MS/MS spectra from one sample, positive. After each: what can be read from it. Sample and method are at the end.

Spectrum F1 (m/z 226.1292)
87.0433:19 89.0582:14 113.9646:13 114.0924:13[C6H12NO+] 124.0857:16 137.9539:14 159.9745:18 163.0962:71[C7H15O4+ loss of CH5NO2] 191.0835:12 209.1030:100[C8H17O6+ loss of NH3] 209.1283:22 210.9896:16 211.0374:15 223.1243:14
Interpretation: Ion formula probably C8H20NO6+. Confidence 0.80. RT 72 s.

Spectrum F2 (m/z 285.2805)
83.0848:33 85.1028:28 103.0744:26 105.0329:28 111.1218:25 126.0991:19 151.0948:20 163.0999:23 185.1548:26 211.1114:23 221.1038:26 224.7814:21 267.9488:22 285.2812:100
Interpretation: Ion formula probably C18H37O2+. This scan alone may not settle the call. Much of the strong signal is not assigned to this ion. RT 75 s.

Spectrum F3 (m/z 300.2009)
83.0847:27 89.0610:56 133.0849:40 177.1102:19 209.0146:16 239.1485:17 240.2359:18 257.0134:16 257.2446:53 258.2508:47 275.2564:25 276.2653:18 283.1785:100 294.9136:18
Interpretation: No annotation. RT 81 s.

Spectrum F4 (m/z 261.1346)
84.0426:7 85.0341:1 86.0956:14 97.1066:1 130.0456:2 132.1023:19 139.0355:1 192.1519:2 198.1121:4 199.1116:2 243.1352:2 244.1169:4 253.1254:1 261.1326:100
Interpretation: Fragments with one fitting formula: 132.1023 C6H14NO2+. RT 115 s.

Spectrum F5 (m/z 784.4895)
87.0441:5[C4H7O2+] 89.0596:45[C4H9O2+ (piece *CCOCCO)] 103.0383:5[C4H7O3+] 131.0719:6 133.0867:56[C6H13O3+ (piece *CCOCCOCCO)] 134.0877:6 177.1132:27[C8H17O4+ (piece *CCOCCOCCOCCO)] 221.1383:12[C10H21O5+ (piece *CCOCCOCCOCCOCCO)] 265.1642:5[C12H25O6+ (piece *CCOCCOCCOCCOCCOCCO)] 283.1756:5[C12H27O7+ (piece *OCCOCCOCCOCCOCCOCCO)] 309.1906:6[C14H29O7+ (piece *CCOCCOCCOCCOCCOCCOCCO)] 767.4636:61[C34H71O18+ loss of NH3] 768.4654:23 784.4885:100[precursor]
Interpretation: Likely HO-PEG17-OH, OCCOCCOCCOCCOCCOCCOCCOCCOCCOCCOCCOCCOCCOCCOCCOCCOCCO (C34H70O18, [M+NH4]+). Class: Organooxygen compounds. Confidence 0.79. RT 167 s.
Candidates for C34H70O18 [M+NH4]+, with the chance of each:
- HO-PEG17-OH, OCCOCCOCCOCCOCCOCCOCCOCCOCCOCCOCCOCCOCCOCCOCCOCCOCCO (79%)
- other (21%)

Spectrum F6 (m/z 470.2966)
80.0547:10 89.0594:40[C4H9O2+] 133.0852:20 144.0777:6 177.1128:12[C8H17O4+] 197.1176:6[C11H17O3+] 215.1277:100[C11H19O4+] 216.1302:12 259.1551:6 303.1811:13 345.1468:15 435.2593:24[C21H39O9+ loss of H2O + NH3] 436.2610:8 453.2686:8
Interpretation: Ion C21H44NO10+, likely [M+NH4]+ of C21H40O10; structure open. Confidence 0.87. RT 180 s.
Candidates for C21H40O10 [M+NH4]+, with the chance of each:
- O=C(O)CCCCCCCC(=O)OCCOCCOCCOCCOCCOCCO (in silico) (17%)
- other (83%)

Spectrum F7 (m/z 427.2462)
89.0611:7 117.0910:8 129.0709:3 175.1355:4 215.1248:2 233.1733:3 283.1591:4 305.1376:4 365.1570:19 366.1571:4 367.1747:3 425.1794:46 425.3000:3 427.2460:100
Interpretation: Ion formula probably C24H36NaO5+. Another ion of the same compound would help confirm this. RT 194 s.

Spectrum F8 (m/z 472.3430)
84.0809:50[C5H10N+] 89.0602:2 133.0858:3 135.1195:2 145.1033:2 240.1702:2 355.2660:4 356.2837:2 470.3292:2 472.3426:100[precursor]
Interpretation: Ion formula probably C29H46NO4+. Confidence 0.63. RT 197 s.

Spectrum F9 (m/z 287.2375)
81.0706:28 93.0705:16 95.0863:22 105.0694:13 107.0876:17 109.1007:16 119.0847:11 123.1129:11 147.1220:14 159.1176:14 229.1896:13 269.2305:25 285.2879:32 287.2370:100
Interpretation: Ion formula C20H31O+; adduct and structure open. RT 224 s.

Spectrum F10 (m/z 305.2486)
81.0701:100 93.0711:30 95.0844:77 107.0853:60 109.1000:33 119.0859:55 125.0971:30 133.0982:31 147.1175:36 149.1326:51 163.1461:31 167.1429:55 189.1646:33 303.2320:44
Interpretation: Ion formula C20H33O2+; adduct and structure open. RT 224 s.

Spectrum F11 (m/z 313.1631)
81.0718:3 122.1028:2 135.1169:3[C10H15+] 209.1160:15[C10H18NaO3+] 210.1192:3 237.1110:16[C11H18NaO4+ loss of C3H8O2] 238.0818:3 238.1123:3 255.1213:10[C11H20NaO5+ loss of C3H6O] 256.1274:5 257.1370:2[C11H22NaO5+ loss of C3H4O] 311.1812:8 311.2444:2 313.1637:100[precursor]
Interpretation: Ion formula probably C14H26NaO6+. Confidence 0.89. RT 227 s.

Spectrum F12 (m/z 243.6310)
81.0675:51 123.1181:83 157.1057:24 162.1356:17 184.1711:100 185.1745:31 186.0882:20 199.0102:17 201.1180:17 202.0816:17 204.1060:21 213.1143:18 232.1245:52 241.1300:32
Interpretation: Not annotated. RT 246 s.

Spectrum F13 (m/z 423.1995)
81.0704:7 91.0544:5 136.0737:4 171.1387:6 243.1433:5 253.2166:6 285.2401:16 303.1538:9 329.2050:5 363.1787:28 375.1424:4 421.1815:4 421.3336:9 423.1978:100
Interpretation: Ion formula probably C20H32NaO8+. RT 249 s.

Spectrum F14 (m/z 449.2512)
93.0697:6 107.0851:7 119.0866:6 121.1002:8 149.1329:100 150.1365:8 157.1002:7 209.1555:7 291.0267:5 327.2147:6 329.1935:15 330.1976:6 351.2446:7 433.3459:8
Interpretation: Fragments with one fitting formula: 149.1329 C11H17+, 93.0697 C7H9+. RT 251 s.

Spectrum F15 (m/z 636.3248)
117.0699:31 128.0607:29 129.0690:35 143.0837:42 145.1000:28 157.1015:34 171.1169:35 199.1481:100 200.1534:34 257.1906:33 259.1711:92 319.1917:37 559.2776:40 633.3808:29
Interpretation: Fragments with one fitting formula: 171.1169 C13H15+, 157.1015 C12H13+, 117.0699 C9H9+. RT 251 s.

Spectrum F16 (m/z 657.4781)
81.0703:8[C6H9+] 99.0798:6[C6H11O+] 101.0984:7 115.0754:16[C6H11O2+] 117.0906:100[C6H13O2+] 118.0954:8 133.0891:9 175.1349:25 197.1524:7 233.1752:19[C12H25O4+] 343.1299:12 510.2781:7 654.2726:7 655.2935:21
Interpretation: Likely PPG (11), CC(O)COC(C)COC(C)COC(C)COC(C)COC(C)COC(C)COC(C)COC(C)COC(C)COC(C)CO (C33H68O12, [M+H]+). Class: Organooxygen compounds. Confidence 0.82. RT 254 s.
Candidates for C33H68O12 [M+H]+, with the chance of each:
- PPG (11), CC(O)COC(C)COC(C)COC(C)COC(C)COC(C)COC(C)COC(C)COC(C)COC(C)COC(C)CO (82%)
- other (18%)

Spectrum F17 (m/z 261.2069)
85.1014:4 148.0704:3 155.1446:11 199.1707:100[C12H23O2+ loss of C2H6O2] 200.1738:11 214.1232:5 229.1475:26 230.1506:5 244.1724:46 245.1738:4
Interpretation: Ion formula probably C14H29O4+. Another ion of the same compound would help confirm this. Confidence 0.82. RT 270 s.

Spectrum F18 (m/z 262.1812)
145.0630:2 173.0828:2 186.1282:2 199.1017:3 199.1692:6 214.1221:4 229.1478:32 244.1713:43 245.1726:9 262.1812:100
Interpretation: Ion formula probably C16H24NO2+. This scan alone may not settle the call. RT 272 s.

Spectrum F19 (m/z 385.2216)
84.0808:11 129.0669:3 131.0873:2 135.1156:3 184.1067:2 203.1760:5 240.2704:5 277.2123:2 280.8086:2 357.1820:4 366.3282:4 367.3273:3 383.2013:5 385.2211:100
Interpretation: Fragments with one fitting formula: 84.0808 C5H10N+. Often a marker: 84.0808 (lysine or pipecolate immonium); isomers are possible. RT 283 s.

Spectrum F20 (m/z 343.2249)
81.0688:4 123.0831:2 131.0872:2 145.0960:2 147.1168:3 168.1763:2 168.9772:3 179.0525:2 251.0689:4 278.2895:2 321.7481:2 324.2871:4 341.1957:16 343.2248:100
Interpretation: Ion formula probably C20H32NaO3+. Another ion of the same compound would help confirm this. RT 286 s.

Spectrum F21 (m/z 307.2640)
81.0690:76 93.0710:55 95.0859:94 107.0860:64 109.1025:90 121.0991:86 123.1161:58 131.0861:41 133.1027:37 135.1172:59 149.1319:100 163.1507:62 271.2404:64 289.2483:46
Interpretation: Ion formula C20H35O2+; adduct and structure open. RT 300 s.

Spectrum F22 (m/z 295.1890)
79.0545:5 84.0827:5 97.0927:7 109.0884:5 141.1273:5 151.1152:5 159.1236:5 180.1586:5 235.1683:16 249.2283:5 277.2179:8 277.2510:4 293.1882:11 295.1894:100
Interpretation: Neutral losses: C2H4O2 to 235.1683. Fragments with one fitting formula: 79.0545 C6H7+. RT 310 s.

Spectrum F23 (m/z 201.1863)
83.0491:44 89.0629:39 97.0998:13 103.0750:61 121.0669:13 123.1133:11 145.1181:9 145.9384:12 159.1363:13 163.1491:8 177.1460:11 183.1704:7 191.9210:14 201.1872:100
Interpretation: Unknown. RT 316 s.

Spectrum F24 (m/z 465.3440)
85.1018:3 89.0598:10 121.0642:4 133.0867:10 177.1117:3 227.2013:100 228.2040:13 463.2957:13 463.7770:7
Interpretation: Fragments with one fitting formula: 133.0867 C6H13O3+, 89.0598 C4H9O2+. Candidate ion formulas, none certain: C24H49O8+ (50% of fragment height); C25H45N4O4+ (67% of fragment height). RT 324 s.

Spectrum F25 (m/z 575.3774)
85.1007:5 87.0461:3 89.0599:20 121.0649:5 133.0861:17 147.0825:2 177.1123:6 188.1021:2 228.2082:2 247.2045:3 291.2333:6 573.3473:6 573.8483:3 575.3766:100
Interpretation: Fragments with one fitting formula: 133.0861 C6H13O3+, 121.0649 C8H9O+, 89.0599 C4H9O2+. Often a marker: 133.0861 (polyethylene glycol unit), 89.0599 (polyethylene glycol unit); isomers are possible. RT 334 s.

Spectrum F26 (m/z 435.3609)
98.9842:100[H4O4P+] 116.9949:10 133.0889:4 227.2028:6 433.2909:38
Interpretation: [M+H]+ of C24H51O4P; best candidate, uncertain: Tris(2-ethylhexyl)phosphate, CCCCC(CC)COP(=O)(OCC(CC)CCCC)OCC(CC)CCCC. Class: Organic phosphoric acids and derivatives. This scan alone may not settle the call. Confidence 0.64. RT 346 s.
Candidates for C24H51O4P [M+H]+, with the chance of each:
- Tris(2-ethylhexyl)phosphate, CCCCC(CC)COP(=O)(OCC(CC)CCCC)OCC(CC)CCCC (64%)
- dodecyl dihexyl phosphate, CCCCCCCCCCCCOP(=O)(OCCCCCC)OCCCCCC (4%)
- other (32%)

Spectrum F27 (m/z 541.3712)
87.0450:1[C4H7O2+] 89.0600:4 103.0757:1[C5H11O2+] 109.1042:1 115.0738:2 131.0757:1 133.0904:2 165.1616:1 185.0343:1 227.2012:19[C14H27O2+] 228.2037:4 255.2330:1[C16H31O2+] 292.2303:1 541.3712:100[precursor]
Interpretation: Ion formula probably C28H54NaO8+. The call may need more than this one scan. Confidence 0.66. RT 354 s.
Candidates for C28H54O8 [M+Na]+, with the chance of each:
- CCCCCCCCCCCCCCCCCC(=O)OCCOCCOCCOCCOCC(=O)O (46%)
- other (54%)

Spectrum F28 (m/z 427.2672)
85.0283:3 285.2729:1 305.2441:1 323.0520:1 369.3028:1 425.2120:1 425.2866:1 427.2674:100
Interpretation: Ion formula probably C21H40NaO7+. Another ion of the same compound would help confirm this. RT 357 s.

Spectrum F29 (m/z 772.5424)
171.1387:100[C10H19O2+ (piece *CCOC(=O)CCCCCCC)] 172.1424:10 772.5410:30[precursor]
Interpretation: Likely CCCCCCCC(=O)OCCOCCOCCOCCOCCOCCOCCOCCOCCOCCOCCOC(=O)CCCCCCC (C38H74O14, [M+NH4]+). Class: Glycerolipids. Confidence 0.72. RT 373 s.
Candidates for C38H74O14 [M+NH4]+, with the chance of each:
- CCCCCCCC(=O)OCCOCCOCCOCCOCCOCCOCCOCCOCCOCCOCCOC(=O)CCCCCCC (72%)
- CCCCCCCC(=O)OCCOCCOCCOCCOCCOCCOCCOCCOCCOCCOCCOC(=O)C(CC)CCCC (6%)
- CCCCC(CC)C(=O)OCCOCCOCCOCCOCCOCCOCCOCCOCCOCCOCCOC(=O)C(CC)CCCC (4%)
- other (18%)

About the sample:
Source: Homo sapiens
MS platform: maXis
Extract: 90% ethanol
Material: feces (swab extract)
Title: AMG 500 09202016
Repository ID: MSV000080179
